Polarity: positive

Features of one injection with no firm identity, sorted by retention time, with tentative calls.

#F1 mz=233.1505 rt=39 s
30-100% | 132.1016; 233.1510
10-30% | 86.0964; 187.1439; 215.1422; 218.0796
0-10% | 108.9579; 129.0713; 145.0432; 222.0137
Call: Ion C10H21N2O4+, likely [M+H]+ of C10H20N2O4; structure open.

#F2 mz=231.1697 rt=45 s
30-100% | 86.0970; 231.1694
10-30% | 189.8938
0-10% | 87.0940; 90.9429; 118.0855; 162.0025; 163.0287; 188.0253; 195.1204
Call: Likely ValylIsoleucine, CCC(C)C(NC(=O)C(N)C(C)C)C(=O)O or a close isomer (C11H22N2O3, [M+H]+). Likely class: Carboxylic acids and derivatives. A better scan would help confirm this.
Fragment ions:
231.1694 = C11H23N2O3+ (precursor)
118.0855 = C5H12NO2+
86.0970 = C5H12N+

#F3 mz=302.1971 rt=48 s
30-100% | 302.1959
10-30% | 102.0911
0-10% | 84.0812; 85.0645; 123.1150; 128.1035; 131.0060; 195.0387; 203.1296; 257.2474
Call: Ion formula probably C15H28NO5+. A better scan would help confirm this.
Structure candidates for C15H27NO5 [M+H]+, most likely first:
CC(CC=O)CN(C(=O)OC(C)(C)C)C(=O)OC(C)(C)C: 0.07
CC(C)(C)OC(=O)NC1(COC(=O)OC(C)(C)C)CCC1: 0.06
CC1(C)CC(OC(=O)CCC(=O)O)CC(C)(C)N1CCO: 0.05
CCON1C(C)(C)CC(OC(=O)CCC(=O)O)CC1(C)C: 0.03
other: 0.79
Fragment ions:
302.1959 = C15H28NO5+ (precursor)
203.1296 = C13H17NO+•
102.0911 = C5H12NO+
85.0645 = C5H9O+
84.0812 = C5H10N+

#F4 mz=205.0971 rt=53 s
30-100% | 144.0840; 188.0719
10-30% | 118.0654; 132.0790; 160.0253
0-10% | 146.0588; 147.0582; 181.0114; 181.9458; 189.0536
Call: Ion formula C11H13N2O2+; adduct and structure open. A better scan would help confirm this.

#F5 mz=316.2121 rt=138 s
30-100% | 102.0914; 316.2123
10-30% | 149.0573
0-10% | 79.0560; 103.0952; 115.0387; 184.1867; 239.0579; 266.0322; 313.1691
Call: Ion formula probably C16H30NO5+. A better scan would help confirm this.

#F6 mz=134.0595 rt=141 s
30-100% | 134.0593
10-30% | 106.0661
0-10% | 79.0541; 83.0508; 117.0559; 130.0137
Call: Ion C8H8NO+, likely [M+H]+ of C8H7NO; structure open. A better scan would help confirm this.
Structure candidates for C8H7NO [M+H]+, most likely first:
2-Oxindole, O=C1Cc2ccccc2N1: 0.33
2H-isoindol-5-ol, Oc1ccc2c[nH]cc2c1: 0.05
1H-isoindol-5-ol, Oc1ccc2c(c1)C=NC2: 0.03
other: 0.59
Fragment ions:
134.0593 = C8H8NO+ (precursor)
106.0661 = C7H8N+ (CO lost)
79.0541 = C6H7+ (C2HNO lost)

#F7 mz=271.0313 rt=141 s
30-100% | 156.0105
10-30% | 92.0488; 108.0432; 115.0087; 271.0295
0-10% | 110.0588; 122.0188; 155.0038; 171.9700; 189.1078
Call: Likely sulfamethizole, Cc1nnc(NS(=O)(=O)c2ccc(N)cc2)s1 (C9H10N4O2S2, [M+H]+). Likely class: Benzene and substituted derivatives.
Structure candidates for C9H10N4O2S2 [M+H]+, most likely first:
sulfamethizole, Cc1nnc(NS(=O)(=O)c2ccc(N)cc2)s1: 0.88
other: 0.12
Fragment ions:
271.0295 = C9H11N4O2S2+ (precursor)
156.0105 = C6H6NO2S+
92.0488 = C6H6N+

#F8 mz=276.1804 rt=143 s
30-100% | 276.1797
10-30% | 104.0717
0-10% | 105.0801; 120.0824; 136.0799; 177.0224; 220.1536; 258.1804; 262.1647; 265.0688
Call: Ion formula probably C13H26NO5+. A better scan would help confirm this.

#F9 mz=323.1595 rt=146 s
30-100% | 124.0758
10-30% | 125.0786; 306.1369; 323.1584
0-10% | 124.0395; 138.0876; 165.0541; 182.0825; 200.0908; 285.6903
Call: Ion formula probably C16H23N2O5+.
Fragment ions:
323.1584 = C16H23N2O5+ (precursor)
200.0908 = C9H14NO4+
124.0758 = C7H10NO+
124.0395 = C6H6NO2+

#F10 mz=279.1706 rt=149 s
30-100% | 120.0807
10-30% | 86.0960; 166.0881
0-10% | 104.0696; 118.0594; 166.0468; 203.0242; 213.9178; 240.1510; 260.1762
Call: Ion C15H23N2O3+, likely [M+H]+ of C15H22N2O3; structure open. Likely class: Carboxylic acids and derivatives. A better scan would help confirm this.
Structure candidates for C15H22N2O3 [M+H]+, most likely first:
H-Leu-Phe-OH, CC(C)CC(N)C(=O)NC(Cc1ccccc1)C(=O)O: 0.08
H-Ile-Phe, CCC(C)C(N)C(=O)NC(Cc1ccccc1)C(=O)O: 0.07
2-(2-aminohexanoylamino)-3-phenylpropanoic acid, CCCCC(N)C(=O)NC(Cc1ccccc1)C(=O)O: 0.05
other: 0.80
Fragment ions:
120.0807 = C8H10N+
104.0696 = C4H10NO2+
86.0960 = C5H12N+

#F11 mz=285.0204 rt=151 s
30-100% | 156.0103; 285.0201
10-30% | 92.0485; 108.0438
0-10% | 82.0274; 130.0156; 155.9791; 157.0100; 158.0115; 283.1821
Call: Likely Sulfachloropyridazine, Nc1ccc(S(=O)(=O)Nc2ccc(Cl)nn2)cc1 (C10H9ClN4O2S, [M+H]+). Likely class: Benzene and substituted derivatives.
Structure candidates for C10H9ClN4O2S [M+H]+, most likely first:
Sulfachloropyridazine, Nc1ccc(S(=O)(=O)Nc2ccc(Cl)nn2)cc1: 0.86
Sulfaclozine, Nc1ccc(S(=O)(=O)Nc2cncc(Cl)n2)cc1: 0.04
other: 0.10
Fragment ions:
285.0201 = C10H10ClN4O2S+ (precursor)
158.0115 = C5H5ClN3O+
156.0103 = C6H6NO2S+
130.0156 = C4H5ClN3+
108.0438 = C6H6NO+
92.0485 = C6H6N+

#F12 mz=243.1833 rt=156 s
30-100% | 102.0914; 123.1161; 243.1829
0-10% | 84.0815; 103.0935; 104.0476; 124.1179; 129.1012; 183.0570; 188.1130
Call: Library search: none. No formula scored well. Fragments with one fitting formula: 123.1161 C9H15+, 84.0815 C5H10N+.

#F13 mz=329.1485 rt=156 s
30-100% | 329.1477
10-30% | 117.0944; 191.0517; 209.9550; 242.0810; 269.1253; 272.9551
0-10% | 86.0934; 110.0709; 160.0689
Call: Ion formula C16H22N2NaO4+; adduct and structure open. This ion alone may not settle the call.

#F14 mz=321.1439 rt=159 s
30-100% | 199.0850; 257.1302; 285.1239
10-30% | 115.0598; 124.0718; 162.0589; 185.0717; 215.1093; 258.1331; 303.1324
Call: Ion C16H21N2O5+, likely [M+H]+ of C16H20N2O5; structure open.

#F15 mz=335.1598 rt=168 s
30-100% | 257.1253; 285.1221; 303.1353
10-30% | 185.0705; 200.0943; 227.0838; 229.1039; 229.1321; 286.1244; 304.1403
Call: Ion formula probably C17H23N2O5+.
Fragment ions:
303.1353 = C16H19N2O4+ (CH4O lost)
285.1221 = C16H17N2O3+ (CH6O2 lost)
257.1253 = C12H19NO5+•
229.1321 = C14H17N2O+
200.0943 = C12H12N2O+•
185.0705 = C11H9N2O+

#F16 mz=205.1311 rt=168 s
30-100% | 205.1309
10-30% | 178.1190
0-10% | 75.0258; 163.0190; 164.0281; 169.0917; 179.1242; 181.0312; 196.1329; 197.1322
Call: Ion formula C10H18N2NaO+; adduct and structure open. A better scan would help confirm this.

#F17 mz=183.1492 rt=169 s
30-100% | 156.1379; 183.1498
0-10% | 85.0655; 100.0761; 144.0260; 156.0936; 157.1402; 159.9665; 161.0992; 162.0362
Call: Ion C10H19N2O+, likely [M+H]+ of C10H18N2O; structure open. A better scan would help confirm this.
Fragment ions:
183.1498 = C10H19N2O+ (precursor)
156.1379 = C9H18NO+ (HCN lost)
85.0655 = C5H9O+ (C5H10N2 lost)

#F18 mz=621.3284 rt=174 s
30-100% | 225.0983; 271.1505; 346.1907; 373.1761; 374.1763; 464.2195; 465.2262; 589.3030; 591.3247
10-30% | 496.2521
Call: Ion C34H45N4O7+, likely [M+H]+ of C34H44N4O7; structure open. A better scan would help confirm this.
Structure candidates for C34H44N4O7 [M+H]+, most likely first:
CCC1=C(C)C(Cc2[nH]c(C=C3N=C(C=C4NC(=O)C(C)C4C(C)OC)C(C)=C3CCC(=O)O)c(CCC(=O)O)c2C)NC1=O (in silico): 0.06
CCC1=C(C)C(=O)NC1Cc1[nH]c(C=C2N=C(C=C3NC(=O)C(C)C3C(C)OC)C(C)=C2CCC(=O)O)c(CCC(=O)O)c1C (in silico): 0.04
other: 0.90
Fragment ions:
589.3030 = C33H41N4O6+ (CH4O lost)
465.2262 = C28H33O6+
374.1763 = C24H24NO3+
373.1761 = C20H25N2O5+
346.1907 = C22H24N3O+
271.1505 = C9H23N2O7+
225.0983 = C9H13N4O3+

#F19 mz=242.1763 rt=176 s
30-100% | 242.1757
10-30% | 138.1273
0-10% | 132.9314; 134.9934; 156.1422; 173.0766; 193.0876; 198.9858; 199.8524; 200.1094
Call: Ion formula probably C13H24NO3+. A better scan would help confirm this.

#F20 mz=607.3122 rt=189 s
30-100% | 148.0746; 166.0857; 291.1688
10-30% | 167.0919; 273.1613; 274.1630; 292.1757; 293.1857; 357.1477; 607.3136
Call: Ion formula probably C33H43N4O7+. Likely class: Tetrapyrroles and derivatives. A better scan would help confirm this.
Fragment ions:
607.3136 = C33H43N4O7+ (precursor)
357.1477 = C24H21O3+
293.1857 = C16H25N2O3+
292.1757 = C13H26NO6+
291.1688 = C16H23N2O3+
273.1613 = C16H21N2O2+
166.0857 = C9H12NO2+

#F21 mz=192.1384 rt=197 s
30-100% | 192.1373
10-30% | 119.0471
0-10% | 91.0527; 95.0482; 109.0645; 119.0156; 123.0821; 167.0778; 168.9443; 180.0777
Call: Ion formula C12H18NO+; adduct and structure open.

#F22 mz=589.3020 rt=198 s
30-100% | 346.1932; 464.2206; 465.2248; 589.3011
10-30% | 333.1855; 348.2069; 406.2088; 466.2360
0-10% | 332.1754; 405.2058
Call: Ion C33H41N4O6+, likely [M+H]+ of C33H40N4O6; structure open.
Structure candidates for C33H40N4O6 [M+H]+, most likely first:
CC=C1C(=CC2=NC(=Cc3[nH]c(CC4NC(=O)C(CC)=C4C)c(C)c3CCC(=O)O)C(CCC(=O)O)=C2C)NC(=O)C1C (in silico): 0.13
other: 0.87
Fragment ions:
589.3011 = C33H41N4O6+ (precursor)
465.2248 = C28H33O6+
406.2088 = C21H30N2O6+•
405.2058 = C26H29O4+
348.2069 = C22H26N3O+
333.1855 = C23H25O2+
332.1754 = C21H22N3O+

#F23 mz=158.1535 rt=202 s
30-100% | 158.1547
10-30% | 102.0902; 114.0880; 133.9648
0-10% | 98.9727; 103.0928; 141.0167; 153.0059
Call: Ion C9H20NO+, likely [M+H]+ of C9H19NO; structure open.

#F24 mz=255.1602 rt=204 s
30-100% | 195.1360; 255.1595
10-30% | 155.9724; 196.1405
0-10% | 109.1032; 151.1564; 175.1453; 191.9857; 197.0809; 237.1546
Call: Ion formula C14H23O4+; adduct and structure open. A better scan would help confirm this. Some main peaks are unassigned, so the spectrum may be mixed.

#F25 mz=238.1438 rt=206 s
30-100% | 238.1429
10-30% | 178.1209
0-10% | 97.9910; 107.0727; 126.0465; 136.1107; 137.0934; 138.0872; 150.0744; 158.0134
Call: Ion formula C13H20NO3+; adduct and structure open. A better scan would help confirm this.

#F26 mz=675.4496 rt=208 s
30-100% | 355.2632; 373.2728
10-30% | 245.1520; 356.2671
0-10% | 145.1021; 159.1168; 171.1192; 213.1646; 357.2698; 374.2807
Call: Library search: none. No formula scored well. Fragments with one fitting formula: 159.1168 C12H15+, 145.1021 C11H13+.

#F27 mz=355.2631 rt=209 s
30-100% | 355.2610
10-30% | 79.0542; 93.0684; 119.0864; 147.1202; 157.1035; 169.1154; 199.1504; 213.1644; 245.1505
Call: Ion formula probably C24H35O2+.

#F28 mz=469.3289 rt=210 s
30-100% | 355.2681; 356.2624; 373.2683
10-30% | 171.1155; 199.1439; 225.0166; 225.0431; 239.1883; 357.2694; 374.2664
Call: Ion formula probably C25H45N2O6+. A better scan would help confirm this.

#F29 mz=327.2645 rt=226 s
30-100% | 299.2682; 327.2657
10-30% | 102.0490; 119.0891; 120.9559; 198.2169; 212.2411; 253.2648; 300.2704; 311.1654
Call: Ion formula probably C18H35N2O3+. A better scan would help confirm this.

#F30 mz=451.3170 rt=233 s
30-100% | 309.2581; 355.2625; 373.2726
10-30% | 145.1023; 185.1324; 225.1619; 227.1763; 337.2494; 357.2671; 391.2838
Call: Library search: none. Candidate ion formulas, none certain: C25H43N2O5+ (75% of fragment height).

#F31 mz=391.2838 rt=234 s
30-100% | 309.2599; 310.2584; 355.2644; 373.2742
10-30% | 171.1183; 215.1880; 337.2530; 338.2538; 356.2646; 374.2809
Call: Ion formula C24H39O4+; adduct and structure open. Likely class: Steroids and steroid derivatives. A better scan would help confirm this.
Structure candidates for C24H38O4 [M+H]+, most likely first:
12-Ketolithocholic acid, CC(CCC(=O)O)C1CCC2C3CCC4CC(O)CCC4(C)C3CC(=O)C12C: 0.10
3beta-Hydroxy-11-oxo-5beta-cholan-24-oic Acid, CC(CCC(=O)O)C1CCC2C3CCC4CC(O)CCC4(C)C3C(=O)CC12C: 0.06
3a,7k-chenodeoxy-cholic-acid, CC(CCC(=O)O)C1CCC2C3C(=O)CC4CC(O)CCC4(C)C3CCC12C: 0.04
other: 0.80
Fragment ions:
374.2809 = C24H38O3+•
373.2742 = C24H37O3+ (H2O lost)
355.2644 = C24H35O2+ (2 H2O lost)
337.2530 = C24H33O+ (3 H2O lost)

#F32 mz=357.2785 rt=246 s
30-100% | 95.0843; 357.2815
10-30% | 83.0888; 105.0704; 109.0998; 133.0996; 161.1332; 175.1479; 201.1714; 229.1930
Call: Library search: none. No formula scored well. Fragments with one fitting formula: 161.1332 C12H17+, 105.0704 C8H9+.

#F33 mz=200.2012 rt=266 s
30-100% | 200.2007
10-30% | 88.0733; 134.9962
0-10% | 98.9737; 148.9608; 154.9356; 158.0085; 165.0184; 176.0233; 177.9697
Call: Ion formula probably C12H26NO+. A better scan would help confirm this.

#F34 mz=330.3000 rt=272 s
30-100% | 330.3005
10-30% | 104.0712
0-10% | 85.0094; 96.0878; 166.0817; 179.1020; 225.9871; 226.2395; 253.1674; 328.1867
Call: Ion formula probably C19H40NO3+. A better scan would help confirm this.
Fragment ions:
104.0712 = C4H10NO2+
